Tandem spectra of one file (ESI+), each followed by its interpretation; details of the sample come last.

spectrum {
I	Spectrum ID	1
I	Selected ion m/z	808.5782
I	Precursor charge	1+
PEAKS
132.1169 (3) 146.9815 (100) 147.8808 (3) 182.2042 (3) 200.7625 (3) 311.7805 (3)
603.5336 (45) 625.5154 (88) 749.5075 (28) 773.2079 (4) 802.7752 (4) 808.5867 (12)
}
Assigned ions: 749.5075 C41H75NaO8P+, 146.9815 C2H5NaO4P+. Ion formula probably C44H84NNaO8P+. Class: Glycerophospholipids. tR 1255 s.

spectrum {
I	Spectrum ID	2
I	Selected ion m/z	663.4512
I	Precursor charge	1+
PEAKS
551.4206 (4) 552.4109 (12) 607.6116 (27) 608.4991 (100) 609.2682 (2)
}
The ion is C42H64O4P+. A better scan would help confirm this. Much of the strong signal is not assigned to this ion. tR 1271 s.

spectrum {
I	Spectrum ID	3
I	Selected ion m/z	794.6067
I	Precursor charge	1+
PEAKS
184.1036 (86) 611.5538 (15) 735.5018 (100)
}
The ion is C46H85NO7P+. A better scan would help confirm this. Much of the strong signal is not assigned to this ion. tR 1203 s.

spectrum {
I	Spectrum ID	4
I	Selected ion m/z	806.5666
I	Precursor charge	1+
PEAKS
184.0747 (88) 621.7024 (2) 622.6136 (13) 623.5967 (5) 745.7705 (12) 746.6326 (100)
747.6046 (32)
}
The ion is C46H81NO8P+. tR 1055 s.

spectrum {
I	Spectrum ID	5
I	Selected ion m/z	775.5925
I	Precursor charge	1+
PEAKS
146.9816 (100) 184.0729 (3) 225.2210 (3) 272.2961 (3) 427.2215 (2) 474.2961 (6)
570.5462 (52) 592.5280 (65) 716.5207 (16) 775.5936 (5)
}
Ion formula probably C42H84N2O8P+. A better scan would help confirm this. tR 1166 s.

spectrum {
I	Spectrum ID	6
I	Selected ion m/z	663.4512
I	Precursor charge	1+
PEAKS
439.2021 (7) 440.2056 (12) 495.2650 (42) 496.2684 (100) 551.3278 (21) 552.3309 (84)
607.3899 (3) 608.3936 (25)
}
Fragment formulas: 551.3278 C34H48O4P+, 495.2650 C30H40O4P+, 439.2021 C26H32O4P+. [M+H]+ of C42H63O4P, probably Tris(2,4-di-tert-butylphenyl)phosphate, CC(C)(C)c1ccc(OP(=O)(Oc2ccc(C(C)(C)C)cc2C(C)(C)C)Oc2ccc(C(C)(C)C)cc2C(C)(C)C)c(C(C)(C)C)c1. tR 1270 s.

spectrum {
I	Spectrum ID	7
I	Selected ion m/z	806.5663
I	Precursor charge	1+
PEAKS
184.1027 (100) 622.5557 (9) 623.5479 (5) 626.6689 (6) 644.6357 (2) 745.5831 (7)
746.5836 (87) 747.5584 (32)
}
Ion formula probably C46H81NO8P+. A better scan would help confirm this. tR 1083 s.

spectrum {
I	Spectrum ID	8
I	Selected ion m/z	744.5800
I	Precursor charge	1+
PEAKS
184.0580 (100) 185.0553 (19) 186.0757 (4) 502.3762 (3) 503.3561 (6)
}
Ion formula probably C42H81NO7P+. What was isolated is the M+2 isotope of that ion. tR 1199 s.

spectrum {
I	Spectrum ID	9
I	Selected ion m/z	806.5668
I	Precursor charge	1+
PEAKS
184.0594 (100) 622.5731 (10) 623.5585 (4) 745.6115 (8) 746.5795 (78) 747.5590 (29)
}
Peaks explained: 622.5731 C39H76NO4+, 184.0594 C8H10NO4+. Ion C46H81NO8P+, likely [M+H]+ of C46H80NO8P; structure open. tR 1074 s.

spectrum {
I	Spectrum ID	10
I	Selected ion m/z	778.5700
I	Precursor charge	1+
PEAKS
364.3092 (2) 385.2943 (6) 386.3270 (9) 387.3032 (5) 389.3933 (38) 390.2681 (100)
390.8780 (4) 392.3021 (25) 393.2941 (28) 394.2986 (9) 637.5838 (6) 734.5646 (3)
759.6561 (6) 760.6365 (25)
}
The ion is C45H81NO7P+. A better scan would help confirm this. tR 1299 s.

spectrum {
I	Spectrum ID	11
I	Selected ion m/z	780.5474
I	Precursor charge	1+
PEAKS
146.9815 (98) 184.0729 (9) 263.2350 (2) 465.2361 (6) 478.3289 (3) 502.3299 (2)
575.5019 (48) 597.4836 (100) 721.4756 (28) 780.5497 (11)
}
Fragments: 721.4756 C39H71NaO8P+, 465.2361 C23H39NaO6P+, 146.9815 C2H5NaO4P+. Ion C42H80NNaO8P+, likely [M+Na]+ of C42H80NO8P; structure open. Class: Glycerophospholipids. tR 1149 s.

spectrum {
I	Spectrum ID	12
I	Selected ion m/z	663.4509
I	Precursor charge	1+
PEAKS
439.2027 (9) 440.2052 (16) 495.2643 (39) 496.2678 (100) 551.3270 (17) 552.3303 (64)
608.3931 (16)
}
Main product ions: 551.3270 C34H48O4P+, 495.2643 C30H40O4P+, 439.2027 C26H32O4P+. [M+H]+ of C42H63O4P, probably Tris(2,4-di-tert-butylphenyl)phosphate, CC(C)(C)c1ccc(OP(=O)(Oc2ccc(C(C)(C)C)cc2C(C)(C)C)Oc2ccc(C(C)(C)C)cc2C(C)(C)C)c(C(C)(C)C)c1. Much of the strong signal is not assigned to this ion. tR 1281 s.

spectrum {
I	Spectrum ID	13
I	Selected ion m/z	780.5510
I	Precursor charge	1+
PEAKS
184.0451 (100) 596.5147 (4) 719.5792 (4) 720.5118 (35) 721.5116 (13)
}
Ion formula probably C44H79NO8P+. tR 1024 s.

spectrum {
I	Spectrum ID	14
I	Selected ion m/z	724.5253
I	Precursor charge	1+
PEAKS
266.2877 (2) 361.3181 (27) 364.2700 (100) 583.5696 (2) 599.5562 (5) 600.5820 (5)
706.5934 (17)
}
Ion formula probably C41H75NO7P+. A better scan would help confirm this. tR 1221 s.

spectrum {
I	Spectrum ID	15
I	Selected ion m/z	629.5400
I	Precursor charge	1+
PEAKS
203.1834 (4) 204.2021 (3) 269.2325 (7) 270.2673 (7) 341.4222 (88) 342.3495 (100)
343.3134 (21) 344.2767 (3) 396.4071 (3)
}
Ion formula probably C41H71O4+. What was isolated is the M+2 isotope of that ion. tR 1022 s.

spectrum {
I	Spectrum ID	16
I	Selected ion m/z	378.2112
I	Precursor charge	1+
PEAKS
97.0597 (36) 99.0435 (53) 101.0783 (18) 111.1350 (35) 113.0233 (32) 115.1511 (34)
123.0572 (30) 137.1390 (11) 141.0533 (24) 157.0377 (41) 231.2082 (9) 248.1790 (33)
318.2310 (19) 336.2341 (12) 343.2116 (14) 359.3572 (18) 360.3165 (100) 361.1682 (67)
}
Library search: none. No confident formula. Fragments with one fitting formula: 113.0233 C5H5O3+. tR 1040 s.

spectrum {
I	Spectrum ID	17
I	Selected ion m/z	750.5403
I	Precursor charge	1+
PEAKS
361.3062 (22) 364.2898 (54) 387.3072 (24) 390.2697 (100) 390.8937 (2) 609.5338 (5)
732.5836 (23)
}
The ion is C43H77NO7P+. A better scan would help confirm this. tR 1223 s.

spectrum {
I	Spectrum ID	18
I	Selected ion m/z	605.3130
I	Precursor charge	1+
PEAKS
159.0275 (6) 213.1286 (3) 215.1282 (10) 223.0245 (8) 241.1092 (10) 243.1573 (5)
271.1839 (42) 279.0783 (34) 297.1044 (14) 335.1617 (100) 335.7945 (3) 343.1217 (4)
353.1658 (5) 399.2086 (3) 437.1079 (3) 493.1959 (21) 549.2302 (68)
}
The ion is C33H51O6P2+. A better scan would help confirm this. tR 1234 s.

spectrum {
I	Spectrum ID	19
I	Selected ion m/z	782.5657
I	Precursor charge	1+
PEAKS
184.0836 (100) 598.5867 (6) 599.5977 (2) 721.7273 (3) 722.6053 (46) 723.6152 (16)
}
Ion formula probably C44H81NO8P+. A better scan would help confirm this. Much of the strong signal is not assigned to this ion. tR 1137 s.

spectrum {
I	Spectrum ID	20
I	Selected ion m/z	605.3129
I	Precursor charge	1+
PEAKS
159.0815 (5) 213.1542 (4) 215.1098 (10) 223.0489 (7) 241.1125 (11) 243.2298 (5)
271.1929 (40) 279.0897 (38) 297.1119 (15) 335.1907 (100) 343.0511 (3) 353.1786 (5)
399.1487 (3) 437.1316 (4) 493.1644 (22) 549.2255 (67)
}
[M+H]+ of C33H50O6P2, probably Bis (2,4-di-tert-butylphenyl) pentaerythritol diphosphite, CC(C)(C)c1ccc(OP2OCC3(CO2)COP(Oc2ccc(C(C)(C)C)cc2C(C)(C)C)OC3)c(C(C)(C)C)c1. Class: Benzene and substituted derivatives. A better scan would help confirm this. tR 1224 s.
Chance of each structure for C33H50O6P2 [M+H]+: Bis (2,4-di-tert-butylphenyl) pentaerythritol diphosphite, CC(C)(C)c1ccc(OP2OCC3(CO2)COP(Oc2ccc(C(C)(C)C)cc2C(C)(C)C)OC3)c(C(C)(C)C)c1: 73% | none of these: 27%

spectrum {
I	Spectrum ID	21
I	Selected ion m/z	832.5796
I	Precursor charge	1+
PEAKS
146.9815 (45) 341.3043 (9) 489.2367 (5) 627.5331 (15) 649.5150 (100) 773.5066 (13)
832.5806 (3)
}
A weak lead: PC 38:4, C46H84NO8P, [M+Na]+. tR 1252 s.

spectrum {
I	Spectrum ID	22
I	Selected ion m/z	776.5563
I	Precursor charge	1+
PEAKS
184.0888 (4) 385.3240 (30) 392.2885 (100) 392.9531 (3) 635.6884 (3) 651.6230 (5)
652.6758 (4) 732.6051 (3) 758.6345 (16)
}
The ion is C45H79NO7P+. A better scan would help confirm this. tR 1291 s.

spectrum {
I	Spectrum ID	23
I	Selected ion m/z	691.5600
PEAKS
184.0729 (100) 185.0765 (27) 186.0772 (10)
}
Likely inorganic or metal-containing ion. A better scan would help confirm this. tR 1030 s.

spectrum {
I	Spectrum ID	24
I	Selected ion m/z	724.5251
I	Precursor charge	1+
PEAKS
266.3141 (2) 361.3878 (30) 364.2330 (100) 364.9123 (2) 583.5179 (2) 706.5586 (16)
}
Ion formula probably C41H75NO7P+. tR 1213 s.

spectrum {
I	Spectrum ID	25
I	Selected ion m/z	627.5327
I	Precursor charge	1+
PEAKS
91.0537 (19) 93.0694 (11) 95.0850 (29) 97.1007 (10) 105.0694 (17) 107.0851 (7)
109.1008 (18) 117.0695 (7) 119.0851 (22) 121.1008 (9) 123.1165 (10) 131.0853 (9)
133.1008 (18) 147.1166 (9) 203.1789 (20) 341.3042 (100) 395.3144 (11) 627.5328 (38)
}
Assigned ions: 341.3042 C21H41O3+, 203.1789 C15H23+, 119.0851 C9H11+, 95.0850 C7H11+. Ion formula probably C41H71O4+. tR 1023 s.

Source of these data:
Species: Homo sapiens
Acquired on: LTQ Velos ETD
Method: LC-MS/MS lipidomics, positive mode
Material: blood plasma
Title: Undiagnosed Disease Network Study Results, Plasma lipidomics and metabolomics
